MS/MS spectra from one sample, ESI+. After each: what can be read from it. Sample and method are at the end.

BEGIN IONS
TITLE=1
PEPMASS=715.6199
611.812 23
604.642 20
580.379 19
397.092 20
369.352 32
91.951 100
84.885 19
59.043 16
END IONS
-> Tentative composition C49H80NO2+. What was isolated is the M+1 isotope of that ion. Retention time: 1289 s. Energy setting: 27.5.

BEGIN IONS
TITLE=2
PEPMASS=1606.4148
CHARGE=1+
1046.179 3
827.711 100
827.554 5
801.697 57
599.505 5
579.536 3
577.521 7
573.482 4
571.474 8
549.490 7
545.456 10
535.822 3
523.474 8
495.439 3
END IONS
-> Tentative composition C102H189O12+. This ion alone may not settle the call. Some main peaks are unassigned, so the spectrum may be mixed. Retention time: 1248 s. Energy setting: 27.5.

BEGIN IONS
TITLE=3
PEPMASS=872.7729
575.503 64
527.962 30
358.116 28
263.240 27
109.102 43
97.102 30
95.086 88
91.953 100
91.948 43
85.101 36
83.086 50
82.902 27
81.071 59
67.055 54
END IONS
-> Tentative composition C55H102NO6+. Confidence 0.71. Retention time: 1259 s. Energy setting: 27.5.
Peak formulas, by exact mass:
575.503 C37H67O4+
263.240 C18H31O+
109.102 C8H13+
97.102 C7H13+
95.086 C7H11+
85.101 C6H13+
83.086 C6H11+
81.071 C6H9+
67.055 C5H7+

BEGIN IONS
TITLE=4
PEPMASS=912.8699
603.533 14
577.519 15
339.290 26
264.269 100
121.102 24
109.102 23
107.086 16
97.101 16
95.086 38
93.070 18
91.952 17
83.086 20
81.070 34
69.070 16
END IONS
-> Small ions: 121.102 C9H13+, 109.102 C8H13+, 107.086 C8H11+, 97.101 C7H13+, 95.086 C7H11+, 93.070 C7H9+, 83.086 C6H11+, 81.070 C6H9+, 69.070 C5H9+. The spectrum may be mixed. Retention time: 1256 s. Energy setting: 27.5.

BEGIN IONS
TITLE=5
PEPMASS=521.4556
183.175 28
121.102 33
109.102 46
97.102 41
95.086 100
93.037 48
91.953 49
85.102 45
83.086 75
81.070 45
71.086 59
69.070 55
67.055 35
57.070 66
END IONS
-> C33H61O4+; most likely C33H62O5 as [M+H-H2O]+. No structure assigned. Likely class: Glycerolipids. Confidence 0.89. Retention time: 1281 s. Energy setting: 27.5.
Peak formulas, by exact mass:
183.175 C12H23O+
121.102 C9H13+
109.102 C8H13+
97.102 C7H13+
95.086 C7H11+
85.102 C6H13+
83.086 C6H11+
81.070 C6H9+
71.086 C5H11+
69.070 C5H9+
67.055 C5H7+
57.070 C4H9+

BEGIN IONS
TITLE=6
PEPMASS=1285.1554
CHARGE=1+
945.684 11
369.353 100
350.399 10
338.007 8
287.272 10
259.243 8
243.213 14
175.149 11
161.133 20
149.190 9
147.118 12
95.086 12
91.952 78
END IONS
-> Small ions: 161.133 C12H17+, 147.118 C11H15+, 95.086 C7H11+. Retention time: 1273 s. Energy setting: 27.5.

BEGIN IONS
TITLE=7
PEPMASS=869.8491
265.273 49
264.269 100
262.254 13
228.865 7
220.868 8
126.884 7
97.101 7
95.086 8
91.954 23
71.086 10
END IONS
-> Small ions: 97.101 C7H13+, 95.086 C7H11+, 71.086 C5H11+. The spectrum may be mixed. Retention time: 1259 s. Energy setting: 27.5.

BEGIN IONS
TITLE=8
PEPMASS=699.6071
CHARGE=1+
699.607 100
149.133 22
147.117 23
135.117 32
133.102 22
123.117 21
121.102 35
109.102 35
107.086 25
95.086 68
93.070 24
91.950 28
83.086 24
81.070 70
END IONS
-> Tentative composition C49H79O2+. This ion alone may not settle the call. Confidence 0.85. Retention time: 1286 s. Energy setting: 27.5.
Peak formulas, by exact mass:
699.607 C49H79O2+ precursor
149.133 C11H17+
147.117 C11H15+
135.117 C10H15+
133.102 C10H13+
123.117 C9H15+
121.102 C9H13+
109.102 C8H13+
107.086 C8H11+
95.086 C7H11+
93.070 C7H9+
83.086 C6H11+
81.070 C6H9+

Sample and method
Source: Mus musculus
Acquired on: Thermo Q Exactive Orbitrap
Sample: medium: linoleic acid-enriched diet; material: blood plasma; treatment: dimethyl fumarate; diet: LA
Data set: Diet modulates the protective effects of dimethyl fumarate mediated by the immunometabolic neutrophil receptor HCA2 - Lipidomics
